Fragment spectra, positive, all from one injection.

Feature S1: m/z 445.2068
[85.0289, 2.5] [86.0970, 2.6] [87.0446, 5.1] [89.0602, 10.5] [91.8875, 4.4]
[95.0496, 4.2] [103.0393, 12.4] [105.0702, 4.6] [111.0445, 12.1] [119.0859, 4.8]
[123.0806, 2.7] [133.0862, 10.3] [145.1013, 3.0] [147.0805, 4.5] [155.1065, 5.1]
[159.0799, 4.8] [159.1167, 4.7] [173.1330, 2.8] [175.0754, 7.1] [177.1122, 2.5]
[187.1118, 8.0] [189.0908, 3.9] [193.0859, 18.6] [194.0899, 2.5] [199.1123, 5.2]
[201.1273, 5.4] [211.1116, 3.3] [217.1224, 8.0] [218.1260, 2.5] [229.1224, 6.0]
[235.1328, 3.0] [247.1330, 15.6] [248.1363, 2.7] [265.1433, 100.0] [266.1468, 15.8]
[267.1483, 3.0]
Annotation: Tentatively dihydrophaseic acid 4-O-glucoside, CC(C=CC1(O)C2(C)COC1(C)CC(OC1OC(CO)C(O)C(O)C1O)C2)=CC(=O)O or a related isomer (C21H32O10, [M+H]+). Class: Prenol lipids. (p = 0.68). Retention time: 150 s.
Assigned peaks: 87.0446 C4H7O2+; 89.0602 C4H9O2+; 95.0496 C6H7O+; 103.0393 C4H7O3+; 105.0702 C8H9+; 111.0445 C6H7O2+; 119.0859 C9H11+; 133.0862 C6H13O3+; 147.0805 C10H11O+; 155.1065 C9H15O2+; 159.0799 C11H11O+; 159.1167 C12H15+; 175.0754 C11H11O2+; 187.1118 C13H15O+; 193.0859 C11H13O3+; 199.1123 C14H15O+; 201.1273 C14H17O+; 217.1224 C14H17O2+; 229.1224 C15H17O2+; 247.1330 C15H19O3+; 265.1433 C15H21O4+
Candidates for C21H32O10 [M+H]+, with the chance of each: dihydrophaseic acid 4-O-glucoside, CC(C=CC1(O)C2(C)COC1(C)CC(OC1OC(CO)C(O)C(O)C1O)C2)=CC(=O)O (0.68); CC1C2(OC3OC(CO)C(O)C(O)C3O)CC34CC(=O)OC3(CC(O)C4C)C1(C)CO2 (0.09); other (0.23)

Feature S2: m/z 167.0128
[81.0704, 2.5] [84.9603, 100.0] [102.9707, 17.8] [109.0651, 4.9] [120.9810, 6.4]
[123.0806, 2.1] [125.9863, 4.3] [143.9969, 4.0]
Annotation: Likely inorganic or metal-containing ion. (p = 0.80). Retention time: 151 s.

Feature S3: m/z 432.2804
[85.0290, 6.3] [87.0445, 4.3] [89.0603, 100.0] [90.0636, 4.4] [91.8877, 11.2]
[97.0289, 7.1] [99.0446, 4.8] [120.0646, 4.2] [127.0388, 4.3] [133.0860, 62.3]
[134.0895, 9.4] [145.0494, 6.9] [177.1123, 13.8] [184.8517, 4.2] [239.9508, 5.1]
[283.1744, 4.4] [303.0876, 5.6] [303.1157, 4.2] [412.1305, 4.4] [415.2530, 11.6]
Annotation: Likely Nonaethylene glycol, OCCOCCOCCOCCOCCOCCOCCOCCOCCO (C18H38O10, [M+NH4]+). (p = 0.84). Retention time: 151 s.
Assigned peaks: 85.0290 C4H5O2+; 87.0445 C4H7O2+; 89.0603 C4H9O2+ (piece *CCOCCO); 97.0289 C5H5O2+; 99.0446 C5H7O2+; 127.0388 C6H7O3+; 133.0860 C6H13O3+ (piece *CCOCCOCCO); 145.0494 C6H9O4+; 177.1123 C8H17O4+ (piece *CCOCCOCCOCCO)
Candidates for C18H38O10 [M+NH4]+, with the chance of each: Nonaethylene glycol, OCCOCCOCCOCCOCCOCCOCCOCCOCCO (0.84); other (0.16)

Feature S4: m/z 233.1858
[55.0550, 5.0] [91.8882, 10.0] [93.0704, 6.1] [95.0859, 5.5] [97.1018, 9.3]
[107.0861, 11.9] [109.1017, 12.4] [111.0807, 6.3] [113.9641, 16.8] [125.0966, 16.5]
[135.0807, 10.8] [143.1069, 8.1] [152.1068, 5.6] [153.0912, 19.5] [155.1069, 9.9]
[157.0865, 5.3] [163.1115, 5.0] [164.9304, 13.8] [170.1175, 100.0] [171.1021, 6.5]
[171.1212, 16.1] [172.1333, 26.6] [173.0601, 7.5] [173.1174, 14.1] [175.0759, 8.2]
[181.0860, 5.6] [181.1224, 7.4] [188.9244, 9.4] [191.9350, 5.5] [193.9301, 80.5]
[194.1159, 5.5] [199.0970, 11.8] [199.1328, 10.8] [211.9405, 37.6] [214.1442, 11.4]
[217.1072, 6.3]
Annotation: Best ion formula, uncertain: C11H25N2O3+. Another ion of the same compound would help confirm this. Much of the strong signal is not assigned to this ion. Retention time: 152 s.

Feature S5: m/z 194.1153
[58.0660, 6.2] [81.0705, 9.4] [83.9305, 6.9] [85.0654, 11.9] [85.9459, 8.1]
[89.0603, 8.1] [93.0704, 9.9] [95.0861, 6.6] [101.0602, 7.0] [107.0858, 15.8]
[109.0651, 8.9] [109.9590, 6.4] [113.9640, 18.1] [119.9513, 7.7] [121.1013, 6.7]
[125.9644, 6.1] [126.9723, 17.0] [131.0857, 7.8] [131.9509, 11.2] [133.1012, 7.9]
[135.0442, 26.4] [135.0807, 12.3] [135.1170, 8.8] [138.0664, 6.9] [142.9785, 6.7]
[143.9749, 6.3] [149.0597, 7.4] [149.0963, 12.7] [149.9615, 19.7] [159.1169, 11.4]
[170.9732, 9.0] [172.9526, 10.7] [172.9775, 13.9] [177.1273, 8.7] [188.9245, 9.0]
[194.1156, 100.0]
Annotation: Likely inorganic or metal-containing ion. A better scan would help confirm this. (p = 0.78). Retention time: 153 s.

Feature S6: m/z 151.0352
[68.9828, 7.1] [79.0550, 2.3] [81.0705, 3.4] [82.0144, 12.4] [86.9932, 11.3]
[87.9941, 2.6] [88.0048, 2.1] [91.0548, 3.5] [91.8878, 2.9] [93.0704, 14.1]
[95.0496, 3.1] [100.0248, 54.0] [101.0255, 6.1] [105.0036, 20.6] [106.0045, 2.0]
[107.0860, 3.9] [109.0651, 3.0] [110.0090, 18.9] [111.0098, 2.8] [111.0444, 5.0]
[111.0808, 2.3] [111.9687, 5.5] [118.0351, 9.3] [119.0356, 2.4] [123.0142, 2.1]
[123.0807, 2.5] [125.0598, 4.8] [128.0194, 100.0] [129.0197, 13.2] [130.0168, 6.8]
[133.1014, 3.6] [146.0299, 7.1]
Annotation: Probably not a sample metabolite as such: magnesium adduct ion, MgC5H7N2O2+. (p = 0.79). Retention time: 153 s.

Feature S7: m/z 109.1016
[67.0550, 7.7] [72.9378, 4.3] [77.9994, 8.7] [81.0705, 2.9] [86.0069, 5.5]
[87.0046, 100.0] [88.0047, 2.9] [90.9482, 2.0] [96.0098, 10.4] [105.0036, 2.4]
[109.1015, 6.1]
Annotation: The ion is C8H13+. A better scan would help confirm this. Much of the strong signal is not assigned to this ion. Retention time: 154 s.

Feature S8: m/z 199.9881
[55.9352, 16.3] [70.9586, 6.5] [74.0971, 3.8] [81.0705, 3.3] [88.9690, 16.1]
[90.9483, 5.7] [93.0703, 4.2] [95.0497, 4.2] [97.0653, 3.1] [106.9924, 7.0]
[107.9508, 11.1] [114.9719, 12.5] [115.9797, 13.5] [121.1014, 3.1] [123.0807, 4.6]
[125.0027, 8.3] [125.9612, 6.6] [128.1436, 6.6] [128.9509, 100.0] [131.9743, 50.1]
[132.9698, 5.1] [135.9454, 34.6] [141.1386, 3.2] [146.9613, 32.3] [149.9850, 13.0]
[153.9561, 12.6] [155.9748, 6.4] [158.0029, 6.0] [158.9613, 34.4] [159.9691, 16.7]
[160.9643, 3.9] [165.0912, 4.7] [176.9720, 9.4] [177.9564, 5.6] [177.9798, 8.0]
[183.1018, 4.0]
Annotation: Likely inorganic or metal-containing ion. (p = 0.80). Retention time: 155 s.

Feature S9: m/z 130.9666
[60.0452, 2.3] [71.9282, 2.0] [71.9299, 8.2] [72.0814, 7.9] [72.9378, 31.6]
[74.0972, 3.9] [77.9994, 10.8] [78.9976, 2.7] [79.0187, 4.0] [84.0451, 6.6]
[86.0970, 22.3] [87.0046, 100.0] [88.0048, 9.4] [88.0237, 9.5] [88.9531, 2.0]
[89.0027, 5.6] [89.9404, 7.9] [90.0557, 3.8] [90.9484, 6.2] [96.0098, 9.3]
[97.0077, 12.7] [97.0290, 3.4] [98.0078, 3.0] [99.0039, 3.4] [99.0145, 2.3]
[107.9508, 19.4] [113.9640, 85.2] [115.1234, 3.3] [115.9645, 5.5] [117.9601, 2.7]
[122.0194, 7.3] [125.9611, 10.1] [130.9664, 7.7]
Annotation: Probably not a sample metabolite as such: iron adduct ion, FeC2H5NO2+. A better scan would help confirm this. (p = 0.95). Retention time: 155 s.

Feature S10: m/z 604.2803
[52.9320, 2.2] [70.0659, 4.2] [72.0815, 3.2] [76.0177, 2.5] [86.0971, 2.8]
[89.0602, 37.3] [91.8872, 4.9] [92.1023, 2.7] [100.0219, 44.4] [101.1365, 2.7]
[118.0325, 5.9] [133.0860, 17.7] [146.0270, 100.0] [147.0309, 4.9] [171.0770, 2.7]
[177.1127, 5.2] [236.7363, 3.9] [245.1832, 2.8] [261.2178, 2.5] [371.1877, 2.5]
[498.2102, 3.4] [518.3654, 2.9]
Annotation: By mass alone: 133.0860 C6H13O3+, 89.0602 C4H9O2+. Commonly read as 133.0860 (polyethylene glycol unit), 89.0602 (polyethylene glycol unit), though other structures fit. Retention time: 156 s.

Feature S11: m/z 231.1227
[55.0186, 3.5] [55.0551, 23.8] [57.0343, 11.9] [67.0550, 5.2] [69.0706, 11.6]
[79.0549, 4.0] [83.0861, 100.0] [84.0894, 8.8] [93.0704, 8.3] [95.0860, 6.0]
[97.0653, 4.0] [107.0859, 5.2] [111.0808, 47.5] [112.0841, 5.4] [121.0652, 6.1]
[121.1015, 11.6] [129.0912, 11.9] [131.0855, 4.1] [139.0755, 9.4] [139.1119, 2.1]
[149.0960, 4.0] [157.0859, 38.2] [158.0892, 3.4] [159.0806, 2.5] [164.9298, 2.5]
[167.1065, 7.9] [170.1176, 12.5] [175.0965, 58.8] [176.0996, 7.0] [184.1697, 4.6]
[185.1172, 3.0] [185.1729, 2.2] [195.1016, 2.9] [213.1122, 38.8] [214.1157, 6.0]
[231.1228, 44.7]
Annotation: Ion C11H19O5+, likely [M+H]+ of C11H18O5; structure open. (p = 0.88). Retention time: 156 s.
Assigned peaks: 55.0551 C4H7+; 57.0343 C3H5O+; 67.0550 C5H7+; 69.0706 C5H9+; 83.0861 C6H11+; 93.0704 C7H9+; 95.0860 C7H11+; 97.0653 C6H9O+; 107.0859 C8H11+; 111.0808 C7H11O+; 121.0652 C8H9O+; 121.1015 C9H13+; 129.0912 C7H13O2+; 131.0855 C10H11+; 139.0755 C8H11O2+ (C3H8O3 lost); 157.0859 C8H13O3+ (C3H6O2 lost); 167.1065 C10H15O2+ (CH2O2 + H2O lost); 175.0965 C8H15O4+ (C3H4O lost); 213.1122 C11H17O4+ (H2O lost); 231.1228 C11H19O5+ precursor
Candidates for C11H18O5 [M+H]+, with the chance of each: 8-(oxiran-2-ylmethoxy)-8-oxooctanoic acid, O=C(O)CCCCCCC(=O)OCC1CO1 (0.28); other (0.72)

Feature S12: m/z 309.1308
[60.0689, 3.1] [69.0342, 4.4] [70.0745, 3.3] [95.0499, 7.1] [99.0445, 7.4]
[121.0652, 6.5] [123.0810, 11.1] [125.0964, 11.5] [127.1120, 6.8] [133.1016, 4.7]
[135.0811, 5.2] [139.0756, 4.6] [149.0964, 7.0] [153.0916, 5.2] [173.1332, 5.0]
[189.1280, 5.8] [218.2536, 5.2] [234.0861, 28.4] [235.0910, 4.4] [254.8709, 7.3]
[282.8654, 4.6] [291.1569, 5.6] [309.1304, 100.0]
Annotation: Ion C14H22NaO6+, likely [M+Na]+ of C14H22O6; structure open. A better scan would help confirm this. (p = 0.92). Retention time: 157 s.
Assigned peaks: 69.0342 C4H5O+; 95.0499 C6H7O+; 99.0445 C5H7O2+; 121.0652 C8H9O+; 123.0810 C8H11O+; 125.0964 C8H13O+; 127.1120 C8H15O+; 133.1016 C10H13+; 135.0811 C9H11O+; 139.0756 C8H11O2+; 149.0964 C10H13O+; 153.0916 C9H13O2+; 173.1332 C13H17+; 189.1280 C13H17O+; 234.0861 C11H15NaO4+•; 309.1304 C14H22NaO6+ precursor
Candidates for C14H22O6 [M+Na]+, with the chance of each: COc1cc(CCCO)cc(OC)c1OC(CO)CO (0.46); other (0.54)

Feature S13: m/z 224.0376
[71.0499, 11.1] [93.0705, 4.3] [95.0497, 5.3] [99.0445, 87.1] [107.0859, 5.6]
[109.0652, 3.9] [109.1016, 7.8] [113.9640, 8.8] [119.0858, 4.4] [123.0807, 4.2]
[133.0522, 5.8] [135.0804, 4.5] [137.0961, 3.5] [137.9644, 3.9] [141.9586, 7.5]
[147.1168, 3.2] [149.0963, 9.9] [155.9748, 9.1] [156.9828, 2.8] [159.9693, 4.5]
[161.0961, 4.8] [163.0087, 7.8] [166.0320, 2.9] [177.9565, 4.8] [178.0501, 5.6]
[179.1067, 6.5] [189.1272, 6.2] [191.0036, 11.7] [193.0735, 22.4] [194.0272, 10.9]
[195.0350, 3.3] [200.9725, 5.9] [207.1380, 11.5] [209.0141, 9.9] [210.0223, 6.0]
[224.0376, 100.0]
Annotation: Ion C10H10NO3S+, likely [M+H]+ of C10H9NO3S; structure open. A better scan would help confirm this. (p = 0.80). Retention time: 157 s.
Assigned peaks: 71.0499 C4H7O+; 93.0705 C7H9+; 95.0497 C6H7O+; 99.0445 C5H7O2+; 109.0652 C7H9O+; 113.9640 C3NO2S+; 178.0501 C9H8NO3+ (CH2S lost); 191.0036 C9H5NO2S+•; 194.0272 C9H8NO2S+ (CH2O lost); 209.0141 C9H7NO3S+•; 210.0223 C9H8NO3S+ (CH2 lost); 224.0376 C10H10NO3S+ precursor

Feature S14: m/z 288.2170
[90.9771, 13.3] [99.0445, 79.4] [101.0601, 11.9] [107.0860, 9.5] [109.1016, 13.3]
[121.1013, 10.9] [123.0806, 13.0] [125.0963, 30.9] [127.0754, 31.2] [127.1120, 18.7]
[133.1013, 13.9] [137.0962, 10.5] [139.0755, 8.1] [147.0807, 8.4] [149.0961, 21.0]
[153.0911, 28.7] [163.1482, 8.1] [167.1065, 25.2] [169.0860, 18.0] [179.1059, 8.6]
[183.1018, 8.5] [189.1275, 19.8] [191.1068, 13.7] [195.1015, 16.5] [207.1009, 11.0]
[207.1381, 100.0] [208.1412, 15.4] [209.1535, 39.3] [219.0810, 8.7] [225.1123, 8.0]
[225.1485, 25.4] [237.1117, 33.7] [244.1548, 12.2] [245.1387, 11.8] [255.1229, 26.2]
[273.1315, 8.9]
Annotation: Ion C15H30NO4+, likely [M+NH4]+ of C15H26O4; structure open. (p = 0.79). Retention time: 158 s.
Assigned peaks: 99.0445 C5H7O2+; 101.0601 C5H9O2+; 107.0860 C8H11+; 109.1016 C8H13+; 121.1013 C9H13+; 123.0806 C8H11O+; 125.0963 C8H13O+; 127.0754 C7H11O2+; 127.1120 C8H15O+; 133.1013 C10H13+; 137.0962 C9H13O+; 139.0755 C8H11O2+; 147.0807 C10H11O+; 149.0961 C10H13O+; 153.0911 C9H13O2+; 163.1482 C12H19+; 189.1275 C13H17O+ (C2H13NO3 lost); 207.1381 C13H19O2+ (C2H11NO2 lost); 209.1535 C13H21O2+ (C2H9NO2 lost); 225.1485 C13H21O3+ (C2H9NO lost); 244.1548 C12H22NO4+ (C3H8 lost)

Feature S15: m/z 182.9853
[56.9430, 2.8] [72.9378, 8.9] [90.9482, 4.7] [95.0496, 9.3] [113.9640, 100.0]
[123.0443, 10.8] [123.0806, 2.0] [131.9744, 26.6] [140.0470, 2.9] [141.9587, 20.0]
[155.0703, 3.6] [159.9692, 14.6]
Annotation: Likely inorganic or metal-containing ion. (p = 0.80). Retention time: 158 s.

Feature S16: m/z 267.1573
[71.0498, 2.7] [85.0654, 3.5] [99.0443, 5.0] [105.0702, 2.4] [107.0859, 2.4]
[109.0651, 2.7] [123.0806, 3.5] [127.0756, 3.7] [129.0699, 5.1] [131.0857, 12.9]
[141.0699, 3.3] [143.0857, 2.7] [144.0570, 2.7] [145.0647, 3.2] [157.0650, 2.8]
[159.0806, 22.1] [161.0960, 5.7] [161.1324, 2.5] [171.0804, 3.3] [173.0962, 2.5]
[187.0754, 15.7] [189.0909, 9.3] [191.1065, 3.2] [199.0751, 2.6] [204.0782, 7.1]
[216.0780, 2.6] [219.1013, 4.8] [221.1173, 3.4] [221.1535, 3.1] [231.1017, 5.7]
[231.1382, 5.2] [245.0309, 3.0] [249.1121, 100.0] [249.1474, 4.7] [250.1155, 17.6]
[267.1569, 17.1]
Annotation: Best ion formula, uncertain: C13H24NaO4+. A better scan would help confirm this. Much of the strong signal is not assigned to this ion. Retention time: 159 s.

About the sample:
Sample origin: Homo sapiens
Mass spectrometer: Q Exactive
Study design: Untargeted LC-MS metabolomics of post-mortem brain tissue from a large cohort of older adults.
Material: brain tissue
Study: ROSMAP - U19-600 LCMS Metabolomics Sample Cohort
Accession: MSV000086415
